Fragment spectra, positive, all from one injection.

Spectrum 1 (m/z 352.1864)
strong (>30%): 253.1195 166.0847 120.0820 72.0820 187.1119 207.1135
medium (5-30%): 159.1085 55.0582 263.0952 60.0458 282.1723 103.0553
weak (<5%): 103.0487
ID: Ion C17H26N3O5+, likely [M+H]+ of C17H25N3O5; structure open. Class: Polypeptides. This scan alone may not settle the call. Confidence 0.92. RT 8.7 min.
Chance of each structure for C17H25N3O5 [M+H]+: Ser-Val-Phe, CC(C)C(NC(=O)C(N)CO)C(=O)NC(Cc1ccccc1)C(=O)O (42%) | none of these (58%)
Assigned peaks: m/z 253.1195 C12H17N2O4+ | m/z 207.1135 C11H15N2O2+ | m/z 187.1119 C13H15O+ | m/z 103.0553 C8H7+

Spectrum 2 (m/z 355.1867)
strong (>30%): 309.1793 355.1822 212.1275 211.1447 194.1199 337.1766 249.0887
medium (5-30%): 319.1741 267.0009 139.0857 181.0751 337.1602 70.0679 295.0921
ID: Losses from the precursor: H2O to 337.1766. RT 8.9 min.

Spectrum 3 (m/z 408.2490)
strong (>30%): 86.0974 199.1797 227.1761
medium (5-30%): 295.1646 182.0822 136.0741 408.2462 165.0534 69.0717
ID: Tentatively Ile-Ile-Tyr, CCC(C)C(N)C(=O)NC(C(=O)NC(Cc1ccc(O)cc1)C(=O)O)C(C)CC or a related isomer (C21H33N3O5, [M+H]+). Class: Polypeptides. Confidence 0.53. RT 8.8 min.
Chance of each structure for C21H33N3O5 [M+H]+: Ile-Ile-Tyr, CCC(C)C(N)C(=O)NC(C(=O)NC(Cc1ccc(O)cc1)C(=O)O)C(C)CC (11%) | Ile-Leu-Tyr, CCC(C)C(N)C(=O)NC(CC(C)C)C(=O)NC(Cc1ccc(O)cc1)C(=O)O (8%) | Leu-Leu-Tyr, CC(C)CC(N)C(=O)NC(CC(C)C)C(=O)NC(Cc1ccc(O)cc1)C(=O)O (6%) | Leu-Ile-Tyr, CCC(C)C(NC(=O)C(N)CC(C)C)C(=O)NC(Cc1ccc(O)cc1)C(=O)O (6%) | none of these (69%)
Assigned peaks: m/z 408.2462 C21H34N3O5+ precursor | m/z 295.1646 C15H23N2O4+ | m/z 227.1761 C12H23N2O2+ | m/z 182.0822 C9H12NO3+ | m/z 86.0974 C5H12N+

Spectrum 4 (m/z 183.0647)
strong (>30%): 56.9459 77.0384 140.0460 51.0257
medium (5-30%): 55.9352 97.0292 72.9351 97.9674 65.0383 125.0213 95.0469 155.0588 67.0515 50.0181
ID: Ion formula probably C9H11O4+. This scan alone may not settle the call. Some main peaks are unassigned, so the spectrum may be mixed. RT 8.9 min.

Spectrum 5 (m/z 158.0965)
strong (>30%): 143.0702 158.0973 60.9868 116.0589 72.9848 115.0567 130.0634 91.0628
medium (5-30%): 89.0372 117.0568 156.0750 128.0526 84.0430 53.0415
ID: Ion C11H12N+, likely [M+H]+ of C11H11N; structure open. Some main peaks are unassigned, so the spectrum may be mixed. RT 8.7 min.

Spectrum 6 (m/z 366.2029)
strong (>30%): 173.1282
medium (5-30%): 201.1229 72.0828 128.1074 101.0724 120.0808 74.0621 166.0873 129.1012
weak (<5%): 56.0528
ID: Tentatively Thr-Val-Phe, CC(C)C(NC(=O)C(N)C(C)O)C(=O)NC(Cc1ccccc1)C(=O)O or a related isomer (C18H27N3O5, [M+H]+). Class: Polypeptides. Confidence 0.53. RT 8.6 min.
Chance of each structure for C18H27N3O5 [M+H]+: Thr-Val-Phe, CC(C)C(NC(=O)C(N)C(C)O)C(=O)NC(Cc1ccccc1)C(=O)O (53%) | none of these (47%)
Assigned peaks: m/z 201.1229 C9H17N2O3+ | m/z 173.1282 C8H17N2O2+ | m/z 166.0873 C9H12NO2+ | m/z 128.1074 C7H14NO+ | m/z 120.0808 C8H10N+

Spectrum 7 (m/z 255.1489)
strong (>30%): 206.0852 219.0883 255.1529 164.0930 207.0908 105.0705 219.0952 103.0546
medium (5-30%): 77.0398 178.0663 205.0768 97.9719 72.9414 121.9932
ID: Low-mass fragments fit 105.0705 C8H9+, 103.0546 C8H7+. RT 8.8 min.

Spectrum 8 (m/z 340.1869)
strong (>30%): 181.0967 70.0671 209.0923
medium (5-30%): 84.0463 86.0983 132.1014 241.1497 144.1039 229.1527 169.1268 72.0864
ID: Ion formula probably C16H26N3O5+. This ion alone may not settle the call. Confidence 0.72. RT 8.3 min.
Assigned peaks: m/z 209.0923 C10H13N2O3+ | m/z 181.0967 C9H13N2O2+ | m/z 132.1014 C6H14NO2+

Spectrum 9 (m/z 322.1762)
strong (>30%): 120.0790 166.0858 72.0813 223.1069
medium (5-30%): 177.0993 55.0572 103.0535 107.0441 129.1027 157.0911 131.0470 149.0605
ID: Tentatively Val-Gly-Phe, CC(C)C(N)C(=O)NCC(=O)NC(Cc1ccccc1)C(=O)O or a related isomer (C16H23N3O4, [M+H]+). Class: Polypeptides. Confidence 0.70. RT 8.4 min.
Chance of each structure for C16H23N3O4 [M+H]+: Val-Gly-Phe, CC(C)C(N)C(=O)NCC(=O)NC(Cc1ccccc1)C(=O)O (70%) | none of these (30%)
Assigned peaks: m/z 223.1069 C11H15N2O3+ | m/z 166.0858 C9H12NO2+ | m/z 149.0605 C9H9O2+ | m/z 129.1027 C6H13N2O+ | m/z 103.0535 C8H7+ | m/z 72.0813 C4H10N+

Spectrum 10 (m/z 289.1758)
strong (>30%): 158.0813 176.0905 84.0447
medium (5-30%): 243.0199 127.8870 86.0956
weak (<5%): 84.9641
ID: Ion formula probably C13H25N2O5+. This spectrum alone may not be enough to confirm it. Confidence 0.69. RT 8.4 min.
Assigned peaks: m/z 158.0813 C7H12NO3+ | m/z 86.0956 C5H12N+ | m/z 84.0447 C4H6NO+

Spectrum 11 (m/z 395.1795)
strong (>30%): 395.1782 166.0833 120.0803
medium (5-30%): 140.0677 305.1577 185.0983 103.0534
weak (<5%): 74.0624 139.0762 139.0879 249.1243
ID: Low-mass fragments fit 139.0762 C8H11O2+, 120.0803 C8H10N+. Commonly read as 120.0803 (phenylalanine immonium), though other structures fit. RT 8.8 min.

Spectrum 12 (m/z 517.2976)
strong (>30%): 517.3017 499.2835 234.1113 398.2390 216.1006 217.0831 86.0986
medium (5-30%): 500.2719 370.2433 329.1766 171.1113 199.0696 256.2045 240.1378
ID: Ion formula probably C22H41N6O8+. Confidence 0.59. RT 8.3 min.
Assigned peaks: m/z 517.3017 C22H41N6O8+ precursor | m/z 500.2719 C22H38N5O8+ | m/z 398.2390 C18H32N5O5+ | m/z 370.2433 C16H36NO8+ | m/z 240.1378 C16H18NO+

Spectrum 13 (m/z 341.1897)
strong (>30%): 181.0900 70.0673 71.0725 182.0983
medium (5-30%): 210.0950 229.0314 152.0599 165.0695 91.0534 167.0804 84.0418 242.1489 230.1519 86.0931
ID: Composition C16H26N3O5+; not identified further. The selected precursor is its M+1 isotope peak. RT 8.3 min.

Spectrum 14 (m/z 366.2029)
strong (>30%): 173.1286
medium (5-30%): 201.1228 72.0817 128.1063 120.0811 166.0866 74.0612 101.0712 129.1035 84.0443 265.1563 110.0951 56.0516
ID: Tentatively Thr-Val-Phe, CC(C)C(NC(=O)C(N)C(C)O)C(=O)NC(Cc1ccccc1)C(=O)O or a related isomer (C18H27N3O5, [M+H]+). Class: Polypeptides. Confidence 0.52. RT 8.5 min.
Chance of each structure for C18H27N3O5 [M+H]+: Thr-Val-Phe, CC(C)C(NC(=O)C(N)C(C)O)C(=O)NC(Cc1ccccc1)C(=O)O (52%) | none of these (48%)
Assigned peaks: m/z 265.1563 C14H21N2O3+ | m/z 201.1228 C9H17N2O3+ | m/z 173.1286 C8H17N2O2+ | m/z 166.0866 C9H12NO2+ | m/z 128.1063 C7H14NO+ | m/z 120.0811 C8H10N+ | m/z 101.0712 C4H9N2O+ | m/z 84.0443 C4H6NO+ | m/z 72.0817 C4H10N+

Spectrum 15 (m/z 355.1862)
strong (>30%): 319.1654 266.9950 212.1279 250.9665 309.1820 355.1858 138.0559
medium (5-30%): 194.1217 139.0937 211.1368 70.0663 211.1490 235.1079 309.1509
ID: Ion formula probably C17H27N2O6+. Confidence 0.61. RT 8.8 min.
Chance of each structure for C17H26N2O6 [M+H]+: CC(C)CC1C(=O)N2CCCC2C2(O)OC(C(=O)O)(C(C)C)C(=O)N12 (20%) | none of these (80%)
Assigned peaks: m/z 355.1858 C17H27N2O6+ precursor | m/z 319.1654 C17H23N2O4+ | m/z 309.1820 C16H25N2O4+ | m/z 235.1079 C12H15N2O3+ | m/z 212.1279 C11H18NO3+ | m/z 211.1490 C16H19+ | m/z 211.1368 C15H17N+• | m/z 138.0559 C7H8NO2+

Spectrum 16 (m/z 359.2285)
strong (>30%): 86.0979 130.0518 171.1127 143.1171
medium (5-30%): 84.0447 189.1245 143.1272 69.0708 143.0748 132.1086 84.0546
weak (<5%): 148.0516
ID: Ion C16H31N4O5+, likely [M+H]+ of C16H30N4O5; structure open. RT 8.7 min.

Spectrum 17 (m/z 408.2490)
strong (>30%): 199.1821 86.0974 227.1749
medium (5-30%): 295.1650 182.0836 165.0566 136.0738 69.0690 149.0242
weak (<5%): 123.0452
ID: Composition C21H34N3O5+; not identified further. Class: Polypeptides. Confidence 1.00. RT 8.8 min.
Assigned peaks: m/z 295.1650 C15H23N2O4+ | m/z 227.1749 C12H23N2O2+ | m/z 182.0836 C12H10N2+• | m/z 149.0242 C8H5O3+ | m/z 123.0452 C7H7O2+ | m/z 86.0974 C5H12N+ | m/z 69.0690 C5H9+

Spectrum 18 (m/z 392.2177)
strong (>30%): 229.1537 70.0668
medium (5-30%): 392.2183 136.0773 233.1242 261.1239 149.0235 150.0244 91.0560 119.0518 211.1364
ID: Composition C20H30N3O5+; not identified further. This scan alone may not settle the call. RT 8.9 min.

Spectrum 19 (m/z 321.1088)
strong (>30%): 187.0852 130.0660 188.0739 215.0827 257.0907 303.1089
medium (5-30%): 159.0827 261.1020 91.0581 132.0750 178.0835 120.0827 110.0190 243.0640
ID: Ion C15H17N2O6+, likely [M+H]+ of C15H16N2O6; structure open. This scan alone may not settle the call. Confidence 0.71. RT 8.6 min.
Assigned peaks: m/z 257.0907 C11H15NO6+• | m/z 215.0827 C12H11N2O2+ | m/z 130.0660 C9H8N+

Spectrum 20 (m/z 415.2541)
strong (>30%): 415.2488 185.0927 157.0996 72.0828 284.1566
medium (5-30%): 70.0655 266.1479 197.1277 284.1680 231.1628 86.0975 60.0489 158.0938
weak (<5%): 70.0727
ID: Low-mass fragments fit 86.0975 C5H12N+, 70.0655 C4H8N+. Commonly read as 70.0655 (proline immonium), though other structures fit. RT 8.7 min.

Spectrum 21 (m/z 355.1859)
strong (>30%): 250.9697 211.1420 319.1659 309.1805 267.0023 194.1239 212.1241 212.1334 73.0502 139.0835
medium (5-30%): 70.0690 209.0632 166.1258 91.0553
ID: Losses from the precursor: 2 H2O to 319.1659, CH2O2 to 309.1805. RT 8.9 min.

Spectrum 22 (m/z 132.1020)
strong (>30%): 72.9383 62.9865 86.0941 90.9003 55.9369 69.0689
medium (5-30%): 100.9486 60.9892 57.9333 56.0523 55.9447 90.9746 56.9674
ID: Composition C6H14NO2+; not identified further. This scan alone may not settle the call. Some main peaks are unassigned, so the spectrum may be mixed. RT 8.3 min.

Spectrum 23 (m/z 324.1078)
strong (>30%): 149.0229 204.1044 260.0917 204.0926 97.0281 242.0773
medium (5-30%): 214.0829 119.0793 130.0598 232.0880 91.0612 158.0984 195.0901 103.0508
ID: Ion formula probably C15H18NO7+. RT 8.5 min.

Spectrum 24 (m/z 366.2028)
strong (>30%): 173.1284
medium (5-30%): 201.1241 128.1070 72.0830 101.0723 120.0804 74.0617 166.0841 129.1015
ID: Tentatively Thr-Val-Phe, CC(C)C(NC(=O)C(N)C(C)O)C(=O)NC(Cc1ccccc1)C(=O)O or a related isomer (C18H27N3O5, [M+H]+). Class: Polypeptides. Confidence 0.53. RT 8.6 min.
Chance of each structure for C18H27N3O5 [M+H]+: Thr-Val-Phe, CC(C)C(NC(=O)C(N)C(C)O)C(=O)NC(Cc1ccccc1)C(=O)O (53%) | none of these (47%)
Assigned peaks: m/z 201.1241 C9H17N2O3+ | m/z 173.1284 C8H17N2O2+ | m/z 129.1015 C6H13N2O+ | m/z 128.1070 C7H14NO+ | m/z 120.0804 C8H10N+

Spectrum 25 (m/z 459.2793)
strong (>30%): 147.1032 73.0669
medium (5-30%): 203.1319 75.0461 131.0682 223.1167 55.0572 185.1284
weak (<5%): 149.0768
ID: Ion formula probably C20H43O11+. This ion alone may not settle the call. Some main peaks are unassigned, so the spectrum may be mixed. RT 8.8 min.

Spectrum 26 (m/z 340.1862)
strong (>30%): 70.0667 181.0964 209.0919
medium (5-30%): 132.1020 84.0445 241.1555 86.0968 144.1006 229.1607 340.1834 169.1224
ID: Composition C16H26N3O5+; not identified further. RT 8.3 min.

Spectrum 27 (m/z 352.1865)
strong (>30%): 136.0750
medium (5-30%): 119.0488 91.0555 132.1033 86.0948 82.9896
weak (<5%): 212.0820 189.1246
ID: Tentatively Tyr-Leu-Gly, CC(C)CC(NC(=O)C(N)Cc1ccc(O)cc1)C(=O)NCC(=O)O or a related isomer (C17H25N3O5, [M+H]+). Confidence 0.52. RT 8.4 min.
Chance of each structure for C17H25N3O5 [M+H]+: Tyr-Leu-Gly, CC(C)CC(NC(=O)C(N)Cc1ccc(O)cc1)C(=O)NCC(=O)O (17%) | Tyr-Ile-Gly, CCC(C)C(NC(=O)C(N)Cc1ccc(O)cc1)C(=O)NCC(=O)O (5%) | none of these (78%)
Assigned peaks: m/z 189.1246 C8H17N2O3+ | m/z 136.0750 C8H10NO+ | m/z 119.0488 C8H7O+

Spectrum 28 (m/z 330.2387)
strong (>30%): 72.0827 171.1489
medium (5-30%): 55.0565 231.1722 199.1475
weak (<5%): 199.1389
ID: Ion formula probably C16H32N3O4+. This spectrum alone may not be enough to confirm it. Some main peaks are unassigned, so the spectrum may be mixed. RT 8.9 min.

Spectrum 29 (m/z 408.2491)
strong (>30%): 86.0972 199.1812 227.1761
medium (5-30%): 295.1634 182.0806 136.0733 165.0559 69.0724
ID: Tentatively Ile-Ile-Tyr, CCC(C)C(N)C(=O)NC(C(=O)NC(Cc1ccc(O)cc1)C(=O)O)C(C)CC or a related isomer (C21H33N3O5, [M+H]+). Class: Polypeptides. Confidence 0.53. RT 8.8 min.
Chance of each structure for C21H33N3O5 [M+H]+: Ile-Ile-Tyr, CCC(C)C(N)C(=O)NC(C(=O)NC(Cc1ccc(O)cc1)C(=O)O)C(C)CC (11%) | Ile-Leu-Tyr, CCC(C)C(N)C(=O)NC(CC(C)C)C(=O)NC(Cc1ccc(O)cc1)C(=O)O (8%) | Leu-Leu-Tyr, CC(C)CC(N)C(=O)NC(CC(C)C)C(=O)NC(Cc1ccc(O)cc1)C(=O)O (6%) | Leu-Ile-Tyr, CCC(C)C(NC(=O)C(N)CC(C)C)C(=O)NC(Cc1ccc(O)cc1)C(=O)O (6%) | none of these (69%)
Assigned peaks: m/z 227.1761 C12H23N2O2+ | m/z 199.1812 C11H23N2O+ | m/z 182.0806 C9H12NO3+ | m/z 165.0559 C9H9O3+ | m/z 86.0972 C5H12N+

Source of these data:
Source given for the study: vinegar
Mass spectrometer: Agilent 5977B,  TripleTOF5600
Material: commercial vinegar
Title: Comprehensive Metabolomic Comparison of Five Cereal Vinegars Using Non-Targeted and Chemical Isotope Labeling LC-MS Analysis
